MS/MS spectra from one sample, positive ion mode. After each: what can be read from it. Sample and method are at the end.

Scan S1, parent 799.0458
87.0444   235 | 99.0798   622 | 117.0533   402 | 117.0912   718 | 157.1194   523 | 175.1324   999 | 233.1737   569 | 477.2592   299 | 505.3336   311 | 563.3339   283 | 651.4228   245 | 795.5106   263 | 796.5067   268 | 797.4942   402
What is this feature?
Low-mass fragments fit 87.0444 C4H7O2+. Formula: undetermined. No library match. It comes off at 9.3 min.

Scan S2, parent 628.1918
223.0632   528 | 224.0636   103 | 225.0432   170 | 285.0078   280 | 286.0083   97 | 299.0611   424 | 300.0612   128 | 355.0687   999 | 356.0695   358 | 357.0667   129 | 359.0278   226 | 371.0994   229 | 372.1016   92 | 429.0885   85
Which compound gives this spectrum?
Reads as siloxane background ion. Confidence 0.95. It comes off at 9.4 min.

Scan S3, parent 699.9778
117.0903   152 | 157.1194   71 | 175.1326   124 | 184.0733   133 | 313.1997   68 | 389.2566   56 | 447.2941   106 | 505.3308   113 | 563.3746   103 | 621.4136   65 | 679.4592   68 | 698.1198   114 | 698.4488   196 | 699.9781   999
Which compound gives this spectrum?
Formula: undetermined. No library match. It comes off at 9.4 min.

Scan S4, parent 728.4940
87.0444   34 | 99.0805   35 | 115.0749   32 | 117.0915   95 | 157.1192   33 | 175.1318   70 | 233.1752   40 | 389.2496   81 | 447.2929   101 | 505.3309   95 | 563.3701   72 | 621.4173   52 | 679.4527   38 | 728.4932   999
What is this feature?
Low-mass fragments fit 117.0915 C6H13O2+, 87.0444 C4H7O2+. Formula: undetermined. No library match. It comes off at 9.6 min.

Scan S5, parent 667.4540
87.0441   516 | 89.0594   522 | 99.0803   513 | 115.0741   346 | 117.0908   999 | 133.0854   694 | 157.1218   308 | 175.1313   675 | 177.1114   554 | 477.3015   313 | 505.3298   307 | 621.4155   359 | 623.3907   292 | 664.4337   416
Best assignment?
Low-mass fragments fit 89.0594 C4H9O2+, 87.0441 C4H7O2+. Commonly read as 89.0594 (polyethylene glycol unit), though other structures fit. Formula: undetermined. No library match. It comes off at 9.8 min.

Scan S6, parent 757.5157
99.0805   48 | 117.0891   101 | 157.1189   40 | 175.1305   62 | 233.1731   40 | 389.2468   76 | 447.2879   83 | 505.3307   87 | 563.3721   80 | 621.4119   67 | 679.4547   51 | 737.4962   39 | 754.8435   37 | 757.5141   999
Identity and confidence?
Formula: undetermined. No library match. It comes off at 9.8 min.

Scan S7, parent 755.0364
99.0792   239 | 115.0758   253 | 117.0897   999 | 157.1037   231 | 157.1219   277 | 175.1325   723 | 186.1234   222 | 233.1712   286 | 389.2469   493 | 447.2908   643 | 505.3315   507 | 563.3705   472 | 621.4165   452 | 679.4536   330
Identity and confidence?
Low-mass fragments fit 115.0758 C6H11O2+. Formula: undetermined. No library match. It comes off at 9.8 min.

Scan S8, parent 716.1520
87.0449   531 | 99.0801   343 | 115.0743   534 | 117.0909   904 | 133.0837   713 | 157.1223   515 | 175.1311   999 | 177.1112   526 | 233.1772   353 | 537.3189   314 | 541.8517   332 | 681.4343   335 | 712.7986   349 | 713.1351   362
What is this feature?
Low-mass fragments fit 87.0449 C4H7O2+. Formula: undetermined. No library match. It comes off at 9.9 min.

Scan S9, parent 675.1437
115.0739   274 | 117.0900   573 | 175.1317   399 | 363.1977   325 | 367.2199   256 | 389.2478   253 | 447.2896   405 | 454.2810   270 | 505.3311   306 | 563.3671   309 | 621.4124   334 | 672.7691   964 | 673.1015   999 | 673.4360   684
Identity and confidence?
Formula: undetermined. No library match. It comes off at 10.3 min.

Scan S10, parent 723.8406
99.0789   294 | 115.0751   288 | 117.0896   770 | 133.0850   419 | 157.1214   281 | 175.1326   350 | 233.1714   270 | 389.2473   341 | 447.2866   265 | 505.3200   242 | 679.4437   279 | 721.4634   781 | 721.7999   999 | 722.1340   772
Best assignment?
Formula: undetermined. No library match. It comes off at 10.4 min.

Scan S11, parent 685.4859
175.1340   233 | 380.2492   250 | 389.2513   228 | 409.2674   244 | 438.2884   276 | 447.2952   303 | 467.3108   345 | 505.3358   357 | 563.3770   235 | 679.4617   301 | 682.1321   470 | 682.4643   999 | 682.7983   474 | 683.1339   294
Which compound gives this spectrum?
Formula: undetermined. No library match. It comes off at 12.0 min.

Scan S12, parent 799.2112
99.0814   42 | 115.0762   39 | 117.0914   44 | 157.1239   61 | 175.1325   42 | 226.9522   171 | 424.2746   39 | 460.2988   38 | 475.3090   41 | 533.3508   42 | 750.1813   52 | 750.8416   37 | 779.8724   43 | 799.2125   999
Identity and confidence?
Low-mass fragments fit 117.0914 C6H13O2+, 115.0762 C6H11O2+, 99.0814 C6H11O+. Formula: undetermined. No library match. It comes off at 12.2 min.

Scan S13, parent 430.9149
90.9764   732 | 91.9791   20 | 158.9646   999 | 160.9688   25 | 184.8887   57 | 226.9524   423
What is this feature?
Reads as inorganic or metal-containing ion. Confidence 0.80. It comes off at 12.3 min.

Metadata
Organism: Rattus norvegicus
MS platform: impact
Material: cecal content
Method: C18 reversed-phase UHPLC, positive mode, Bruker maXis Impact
Keywords: GNPS, Metabolomics
